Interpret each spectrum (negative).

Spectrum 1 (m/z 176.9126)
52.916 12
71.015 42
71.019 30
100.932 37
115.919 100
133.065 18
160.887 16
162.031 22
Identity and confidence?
Likely inorganic or metal-containing ion. Elutes at 364 s. Energy setting: 21.5.

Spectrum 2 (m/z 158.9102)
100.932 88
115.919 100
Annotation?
Likely inorganic or metal-containing ion. The spectrum may be mixed. Elutes at 364 s. Energy setting: 21.5.

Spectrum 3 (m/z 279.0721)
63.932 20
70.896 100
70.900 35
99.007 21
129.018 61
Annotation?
Tentative composition C10H15O9-. This scan alone may not settle the call. Elutes at 364 s. Energy setting: 21.5.

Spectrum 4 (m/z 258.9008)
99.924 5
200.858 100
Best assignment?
Likely inorganic or metal-containing ion. This scan alone may not settle the call. Elutes at 365 s. Energy setting: 21.5.

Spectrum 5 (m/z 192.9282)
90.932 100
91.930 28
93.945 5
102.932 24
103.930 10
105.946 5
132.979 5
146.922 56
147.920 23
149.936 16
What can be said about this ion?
Likely inorganic or metal-containing ion. Elutes at 365 s. Energy setting: 21.5.

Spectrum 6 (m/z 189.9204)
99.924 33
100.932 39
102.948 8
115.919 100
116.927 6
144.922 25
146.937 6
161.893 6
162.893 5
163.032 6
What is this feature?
Likely inorganic or metal-containing ion. Elutes at 365 s. Energy setting: 21.5.

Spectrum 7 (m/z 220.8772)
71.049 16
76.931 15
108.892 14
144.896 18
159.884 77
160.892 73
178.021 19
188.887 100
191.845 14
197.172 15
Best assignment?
Likely inorganic or metal-containing ion. Elutes at 366 s. Energy setting: 21.5.

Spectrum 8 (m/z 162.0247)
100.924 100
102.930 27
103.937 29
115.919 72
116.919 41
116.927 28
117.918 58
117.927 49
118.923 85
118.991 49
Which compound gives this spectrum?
Likely inorganic or metal-containing ion. Elutes at 366 s. Energy setting: 21.5.

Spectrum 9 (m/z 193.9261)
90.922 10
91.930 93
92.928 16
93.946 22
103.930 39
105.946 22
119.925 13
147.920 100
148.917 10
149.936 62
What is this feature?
Likely inorganic or metal-containing ion. Elutes at 366 s. Energy setting: 21.5.

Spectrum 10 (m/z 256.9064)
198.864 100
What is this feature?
Likely inorganic or metal-containing ion. This scan alone may not settle the call. Elutes at 367 s. Energy setting: 21.5.

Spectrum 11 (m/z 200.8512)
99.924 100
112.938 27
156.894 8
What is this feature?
Likely inorganic or metal-containing ion. This scan alone may not settle the call. The spectrum may be mixed. Elutes at 367 s. Energy setting: 21.5.

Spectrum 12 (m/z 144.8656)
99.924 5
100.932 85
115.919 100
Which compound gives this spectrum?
Likely inorganic or metal-containing ion. The spectrum may be mixed. Elutes at 368 s. Energy setting: 21.5.

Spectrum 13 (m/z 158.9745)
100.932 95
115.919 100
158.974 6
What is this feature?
Likely inorganic or metal-containing ion. Elutes at 368 s. Energy setting: 21.5.

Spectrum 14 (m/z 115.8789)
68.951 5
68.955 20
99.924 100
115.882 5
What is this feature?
Likely inorganic or metal-containing ion. This scan alone may not settle the call. The spectrum may be mixed. Elutes at 368 s. Energy setting: 21.5.

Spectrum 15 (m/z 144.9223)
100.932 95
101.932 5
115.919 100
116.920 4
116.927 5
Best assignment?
Likely inorganic or metal-containing ion. Elutes at 369 s. Energy setting: 21.5.

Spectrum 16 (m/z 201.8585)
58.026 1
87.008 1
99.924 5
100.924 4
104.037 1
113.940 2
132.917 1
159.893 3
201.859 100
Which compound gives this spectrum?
Likely inorganic or metal-containing ion. Elutes at 370 s. Energy setting: 21.5.

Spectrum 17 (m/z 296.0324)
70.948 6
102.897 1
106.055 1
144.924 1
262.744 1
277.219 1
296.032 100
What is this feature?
Likely inorganic or metal-containing ion. Elutes at 371 s. Energy setting: 21.5.

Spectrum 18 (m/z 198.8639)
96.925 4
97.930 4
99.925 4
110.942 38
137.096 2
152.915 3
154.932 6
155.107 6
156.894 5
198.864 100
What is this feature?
Likely inorganic or metal-containing ion. The spectrum may be mixed. Elutes at 372 s. Energy setting: 21.5.

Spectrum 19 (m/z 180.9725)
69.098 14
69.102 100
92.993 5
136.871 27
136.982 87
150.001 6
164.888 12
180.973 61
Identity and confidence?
Likely inorganic or metal-containing ion. This scan alone may not settle the call. Elutes at 372 s. Energy setting: 21.5.

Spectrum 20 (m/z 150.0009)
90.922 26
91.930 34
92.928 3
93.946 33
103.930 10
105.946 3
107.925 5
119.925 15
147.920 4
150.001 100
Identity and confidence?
Likely inorganic or metal-containing ion. The spectrum may be mixed. Elutes at 373 s. Energy setting: 21.5.

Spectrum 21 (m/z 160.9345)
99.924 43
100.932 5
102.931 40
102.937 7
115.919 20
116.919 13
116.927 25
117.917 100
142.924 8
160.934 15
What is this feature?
Likely inorganic or metal-containing ion. The spectrum may be mixed. Elutes at 373 s. Energy setting: 21.5.

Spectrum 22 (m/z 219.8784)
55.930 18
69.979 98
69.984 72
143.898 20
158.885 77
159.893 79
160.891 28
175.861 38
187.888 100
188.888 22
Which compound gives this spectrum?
Likely inorganic or metal-containing ion. The spectrum may be mixed. Elutes at 374 s. Energy setting: 21.5.

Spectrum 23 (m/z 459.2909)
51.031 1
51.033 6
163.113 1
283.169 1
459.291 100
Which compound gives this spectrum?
Ion C31H39O3-, likely [M-H]- of C31H40O3; structure open. Elutes at 374 s. Energy setting: 21.5.

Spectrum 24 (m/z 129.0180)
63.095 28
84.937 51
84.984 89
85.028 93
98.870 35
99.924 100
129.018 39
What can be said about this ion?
Likely inorganic or metal-containing ion. The spectrum may be mixed. Elutes at 375 s. Energy setting: 21.5.

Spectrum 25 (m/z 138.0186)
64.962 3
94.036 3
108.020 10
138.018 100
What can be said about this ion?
Likely inorganic or metal-containing ion. This scan alone may not settle the call. Elutes at 376 s. Energy setting: 21.5.

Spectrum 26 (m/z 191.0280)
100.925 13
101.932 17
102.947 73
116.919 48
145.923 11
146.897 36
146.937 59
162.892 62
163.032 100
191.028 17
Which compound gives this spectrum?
Likely inorganic or metal-containing ion. The spectrum may be mixed. Elutes at 377 s. Energy setting: 21.5.

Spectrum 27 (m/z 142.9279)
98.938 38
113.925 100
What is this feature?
Likely inorganic or metal-containing ion. Elutes at 378 s. Energy setting: 21.5.

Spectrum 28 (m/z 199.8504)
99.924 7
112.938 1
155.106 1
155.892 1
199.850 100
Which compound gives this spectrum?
Likely inorganic or metal-containing ion. Elutes at 378 s. Energy setting: 21.5.

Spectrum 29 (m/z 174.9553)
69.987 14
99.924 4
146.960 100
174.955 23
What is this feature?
Likely inorganic or metal-containing ion. Elutes at 378 s. Energy setting: 21.5.

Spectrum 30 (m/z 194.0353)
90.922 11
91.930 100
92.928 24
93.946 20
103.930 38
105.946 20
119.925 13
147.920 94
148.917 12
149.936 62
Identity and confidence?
Likely inorganic or metal-containing ion. The spectrum may be mixed. Elutes at 379 s. Energy setting: 21.5.

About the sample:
Source: Solanum lycopersicum
Acquired on: Thermo Q Exactive Plus Orbitrap
Run details: method: C30 reversed phase, negative mode; material: roots; extract: isopropanol/chloroform/methanol lipid extraction; strain: Moneymaker; treatment: control (no waterlogging); chromatography: Reversed phase; Thermo Accucore C30 (150 x 2.1mm,2.6um)
Project: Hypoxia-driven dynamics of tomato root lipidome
